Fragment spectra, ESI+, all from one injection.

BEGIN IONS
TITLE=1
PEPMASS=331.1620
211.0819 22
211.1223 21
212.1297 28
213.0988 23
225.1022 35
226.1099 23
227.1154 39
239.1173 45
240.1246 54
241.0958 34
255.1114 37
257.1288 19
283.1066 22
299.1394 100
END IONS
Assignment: C18H23N2O4+; most likely C18H22N2O4 as [M+H]+. No structure assigned. This scan alone may not settle the call. It comes off at 4.7 min.
Peaks:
m/z 211.1223 C14H15N2+
m/z 225.1022 C14H13N2O+
m/z 227.1154 C14H15N2O+
m/z 239.1173 C15H15N2O+
m/z 241.0958 C14H13N2O2+
m/z 255.1114 C15H15N2O2+
m/z 257.1288 C15H17N2O2+
m/z 283.1066 C16H15N2O3+
m/z 299.1394 C17H19N2O3+
Possible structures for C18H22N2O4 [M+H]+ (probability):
CCC1=C(C)C(=O)NC1=Cc1[nH]c(C=O)c(CCC(=O)OC)c1C, p=6%
CCC1=C(C)C(=Cc2[nH]c(C=O)c(CCC(=O)OC)c2C)NC1=O, p=5%
none of these, p=89%

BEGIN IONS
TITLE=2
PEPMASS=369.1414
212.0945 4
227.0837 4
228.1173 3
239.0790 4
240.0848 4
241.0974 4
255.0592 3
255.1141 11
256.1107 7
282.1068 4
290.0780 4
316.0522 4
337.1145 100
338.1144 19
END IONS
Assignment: Ion formula probably C18H22N2NaO5+. Another ion of the same compound would help confirm this. It comes off at 4.3 min.
Peaks:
m/z 337.1145 C17H18N2NaO4+

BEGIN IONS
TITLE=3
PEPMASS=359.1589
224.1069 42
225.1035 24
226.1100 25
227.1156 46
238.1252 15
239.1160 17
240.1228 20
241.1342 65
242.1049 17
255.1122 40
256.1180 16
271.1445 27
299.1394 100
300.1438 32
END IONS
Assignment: Ion formula probably C19H23N2O5+. It comes off at 4.4 min.
Peaks:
m/z 224.1069 C15H14NO+
m/z 227.1156 C14H15N2O+
m/z 239.1160 C15H15N2O+
m/z 240.1228 C12H18NO4+
m/z 255.1122 C15H15N2O2+
m/z 271.1445 C16H19N2O2+
m/z 299.1394 C17H19N2O3+

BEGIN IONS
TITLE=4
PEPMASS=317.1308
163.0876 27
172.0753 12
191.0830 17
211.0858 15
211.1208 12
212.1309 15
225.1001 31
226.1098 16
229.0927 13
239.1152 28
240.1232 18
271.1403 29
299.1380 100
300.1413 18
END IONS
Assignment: Not annotated. It comes off at 5.2 min.

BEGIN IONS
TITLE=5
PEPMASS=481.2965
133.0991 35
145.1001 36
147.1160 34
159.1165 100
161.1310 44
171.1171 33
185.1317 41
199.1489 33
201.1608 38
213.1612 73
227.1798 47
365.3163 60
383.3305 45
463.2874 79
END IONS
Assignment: Ion formula probably C27H45O5S+. This spectrum alone may not be enough to confirm it. It comes off at 5.1 min.
Peaks:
m/z 133.0991 C10H13+
m/z 145.1001 C11H13+
m/z 147.1160 C11H15+
m/z 159.1165 C12H15+
m/z 161.1310 C12H17+
m/z 171.1171 C13H15+
m/z 185.1317 C14H17+
m/z 199.1489 C12H23S+
m/z 201.1608 C15H21+
m/z 213.1612 C16H21+
m/z 383.3305 C27H43O+
m/z 463.2874 C27H43O4S+

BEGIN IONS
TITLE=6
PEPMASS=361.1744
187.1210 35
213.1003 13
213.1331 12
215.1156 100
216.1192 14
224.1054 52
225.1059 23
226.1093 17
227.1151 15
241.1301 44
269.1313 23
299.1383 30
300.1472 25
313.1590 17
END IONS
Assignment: Ion formula probably C19H25N2O5+. This scan alone may not settle the call. It comes off at 4.9 min.
Peaks:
m/z 187.1210 C12H15N2+
m/z 213.1003 C13H13N2O+
m/z 215.1156 C13H15N2O+
m/z 224.1054 C15H14NO+
m/z 227.1151 C14H15N2O+
m/z 299.1383 C17H19N2O3+

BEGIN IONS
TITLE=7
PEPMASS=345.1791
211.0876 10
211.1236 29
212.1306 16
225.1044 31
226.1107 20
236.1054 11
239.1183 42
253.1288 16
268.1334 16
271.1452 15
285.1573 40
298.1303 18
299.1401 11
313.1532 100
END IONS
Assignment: C19H25N2O4+; most likely C19H24N2O4 as [M+H]+. No structure assigned. It comes off at 5.3 min.
Peaks:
m/z 236.1054 C16H14NO+
m/z 239.1183 C15H15N2O+
m/z 268.1334 C17H18NO2+
m/z 285.1573 C17H21N2O2+
m/z 313.1532 C18H21N2O3+
Possible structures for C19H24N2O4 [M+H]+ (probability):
COCCN1C(=O)C(=Cc2ccc(N(C)C)cc2)C(C(=O)OC)=C1C, p=23%
none of these, p=77%

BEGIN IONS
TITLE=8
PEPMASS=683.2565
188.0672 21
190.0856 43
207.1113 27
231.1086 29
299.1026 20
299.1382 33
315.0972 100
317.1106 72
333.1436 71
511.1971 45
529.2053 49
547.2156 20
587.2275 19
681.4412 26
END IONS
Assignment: Ion formula probably C33H39N4O12+. It comes off at 5.0 min.
Peaks:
m/z 190.0856 C11H12NO2+
m/z 207.1113 C11H15N2O2+
m/z 299.1382 C17H19N2O3+
m/z 317.1106 C16H17N2O5+
m/z 587.2275 C28H35N4O10+

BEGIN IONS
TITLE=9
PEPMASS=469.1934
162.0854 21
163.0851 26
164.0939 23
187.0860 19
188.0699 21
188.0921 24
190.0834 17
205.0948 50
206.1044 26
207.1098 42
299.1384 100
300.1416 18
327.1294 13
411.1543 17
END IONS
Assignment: Ion formula probably C25H29N2O7+. It comes off at 4.5 min.
Peaks:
m/z 163.0851 C9H11N2O+
m/z 187.0860 C11H11N2O+
m/z 188.0699 C11H10NO2+
m/z 188.0921 C8H14NO4+
m/z 205.0948 C11H13N2O2+
m/z 207.1098 C11H15N2O2+
m/z 299.1384 C17H19N2O3+
m/z 411.1543 C22H23N2O6+

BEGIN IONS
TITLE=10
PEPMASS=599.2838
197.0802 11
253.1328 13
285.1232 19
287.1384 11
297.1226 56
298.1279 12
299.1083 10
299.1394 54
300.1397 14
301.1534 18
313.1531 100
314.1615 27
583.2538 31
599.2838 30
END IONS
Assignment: C34H39N4O6+; most likely C34H38N4O6 as [M+H]+. No structure assigned. Class: Tetrapyrroles and derivatives. It comes off at 5.3 min.
Peaks:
m/z 253.1328 C16H17N2O+
m/z 287.1384 C16H19N2O3+
m/z 297.1226 C17H17N2O3+
m/z 301.1534 C17H21N2O3+
m/z 313.1531 C18H21N2O3+
m/z 314.1615 C21H20N3+
m/z 583.2538 C33H35N4O6+
m/z 599.2838 C34H39N4O6+ precursor
Possible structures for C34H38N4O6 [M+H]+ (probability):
C=CC1=C(C)C(=O)NC1=CC1=NC(C(C)c2[nH]c(C=C3NC(=O)C(C)=C3C=C)c(C)c2CCC(=O)O)C(CCC(=O)O)=C1C, p=18%
C=CCC1=C(C)C(C=c2[nH]c(=Cc3[nH]c(C=C4NC(=O)C(C)C4=CC)c(C)c3CCC(=O)O)c(CCC(=O)O)c2C)=NC1=O, p=8%
C=CC1=C(C)C(=Cc2[nH]c(Cc3[nH]c(C=C4NC(=O)C(C)=C4C=C)c(C)c3CCC(=O)O)c(CCC(=O)OC)c2C)NC1=O, p=7%
CC=C1C(C=c2[nH]c(=Cc3[nH]c4c(c3CCC(=O)O)CCN3C(=O)C(CC)=C(C)C3=C4)c(CCC(=O)O)c2C)=NC(=O)C1C, p=6%
C=CC1=C(C)C(=O)NC1=Cc1[nH]c(Cc2[nH]c(C=C3NC(=O)C(C)=C3C=C)c(C)c2CCC(=O)OC)c(CCC(=O)O)c1C, p=6%
none of these, p=55%

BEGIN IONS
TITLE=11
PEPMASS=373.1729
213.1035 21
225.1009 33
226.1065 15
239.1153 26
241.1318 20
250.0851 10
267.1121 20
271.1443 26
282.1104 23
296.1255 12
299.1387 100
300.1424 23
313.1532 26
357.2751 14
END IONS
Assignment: C20H25N2O5+; most likely C20H24N2O5 as [M+H]+. No structure assigned. It comes off at 5.4 min.
Peaks:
m/z 225.1009 C14H13N2O+
m/z 239.1153 C15H15N2O+
m/z 241.1318 C15H17N2O+
m/z 267.1121 C16H15N2O2+
m/z 271.1443 C16H19N2O2+
m/z 282.1104 C17H16NO3+
m/z 296.1255 C18H18NO3+
m/z 299.1387 C17H19N2O3+
m/z 313.1532 C18H21N2O3+

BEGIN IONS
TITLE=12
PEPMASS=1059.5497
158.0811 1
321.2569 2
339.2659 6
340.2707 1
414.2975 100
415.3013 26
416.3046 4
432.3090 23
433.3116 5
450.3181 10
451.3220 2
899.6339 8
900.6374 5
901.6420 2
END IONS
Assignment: Ion formula probably C52H87N2O16S2+. Class: Steroids and steroid derivatives. It comes off at 4.3 min.
Peaks:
m/z 339.2659 C24H35O+
Possible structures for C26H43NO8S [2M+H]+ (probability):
CC(CCC(=O)NCC(=O)O)C1CCC2C3C(O)CC4CC(OS(=O)(=O)O)CCC4(C)C3CCC12C, p=30%
glycochenodeoxycholic acid 7-sulfate, CC(CCC(=O)NCC(=O)O)C1CCC2C3C(OS(=O)(=O)O)CC4CC(O)CCC4(C)C3CCC12C, p=4%
none of these, p=66%

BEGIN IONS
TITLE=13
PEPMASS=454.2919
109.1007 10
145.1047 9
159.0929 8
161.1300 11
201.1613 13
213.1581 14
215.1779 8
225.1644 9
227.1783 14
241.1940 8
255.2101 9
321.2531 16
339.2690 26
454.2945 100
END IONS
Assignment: Low-mass fragments fit 109.1007 C8H13+. It comes off at 4.3 min.

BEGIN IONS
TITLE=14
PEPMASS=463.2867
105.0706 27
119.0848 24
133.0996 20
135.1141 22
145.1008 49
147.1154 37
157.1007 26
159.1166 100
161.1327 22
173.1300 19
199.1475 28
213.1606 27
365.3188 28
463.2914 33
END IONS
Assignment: Low-mass fragments fit 159.1166 C12H15+, 157.1007 C12H13+, 145.1008 C11H13+, 119.0848 C9H11+. It comes off at 5.1 min.

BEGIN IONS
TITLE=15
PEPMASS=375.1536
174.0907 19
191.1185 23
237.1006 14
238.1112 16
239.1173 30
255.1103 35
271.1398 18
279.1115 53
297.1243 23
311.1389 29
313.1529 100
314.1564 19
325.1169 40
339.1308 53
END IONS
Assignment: Ion formula probably C19H23N2O6+. It comes off at 4.7 min.
Peaks:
m/z 174.0907 C11H12NO+
m/z 237.1006 C15H13N2O+
m/z 239.1173 C15H15N2O+
m/z 255.1103 C15H15N2O2+
m/z 279.1115 C17H15N2O2+
m/z 311.1389 C18H19N2O3+
m/z 313.1529 C18H21N2O3+
m/z 325.1169 C18H17N2O4+
m/z 339.1308 C19H19N2O4+

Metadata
Organism: Homo sapiens
Instrument: maXis
This injection: material: plasma
Data set: S aureus infection biomarkers
